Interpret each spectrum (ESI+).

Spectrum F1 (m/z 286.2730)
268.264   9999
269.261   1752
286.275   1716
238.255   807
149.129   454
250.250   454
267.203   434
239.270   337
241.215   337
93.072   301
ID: Ion formula C17H36NO2+; adduct and structure open. A better scan would help confirm this. (p = 0.95). Retention time: 322 s.
Peak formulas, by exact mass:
- 268.264 C17H34NO+ (loss of H2O)
- 286.275 C17H36NO2+ precursor

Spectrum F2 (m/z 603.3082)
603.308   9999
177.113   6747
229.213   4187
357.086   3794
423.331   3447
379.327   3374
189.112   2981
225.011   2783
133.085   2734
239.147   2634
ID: Not annotated. Retention time: 319 s.

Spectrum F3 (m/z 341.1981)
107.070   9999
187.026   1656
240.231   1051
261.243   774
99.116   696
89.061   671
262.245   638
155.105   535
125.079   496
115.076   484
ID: [M+H]+ of C15H32O6S; a weak lead is 2-(2-undecoxyethoxy)ethyl hydrogen sulfate, CCCCCCCCCCCOCCOCCOS(=O)(=O)O or something close to it. Likely class: Organic sulfuric acids and derivatives. (p = 0.55). Retention time: 322 s.
Peak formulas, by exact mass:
- 99.116 C7H15+
- 107.070 C4H11O3+
- 115.076 C6H11O2+
- 155.105 C9H15O2+ (loss of C6H18O4S)
- 187.026 C4H11O6S+ (loss of C11H22)
- 261.243 C15H33O3+ (loss of SO3)
Ranked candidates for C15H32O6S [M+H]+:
- 2-(2-undecoxyethoxy)ethyl hydrogen sulfate, CCCCCCCCCCCOCCOCCOS(=O)(=O)O 0.55
- other 0.45

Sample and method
Source: Homo sapiens
Instrument: maXis
Preparation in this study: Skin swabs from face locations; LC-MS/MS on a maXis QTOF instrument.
Material: facial skin swab
Treatment: Colgate facial cleanser
Time: day 1, 4 hours after first use
Data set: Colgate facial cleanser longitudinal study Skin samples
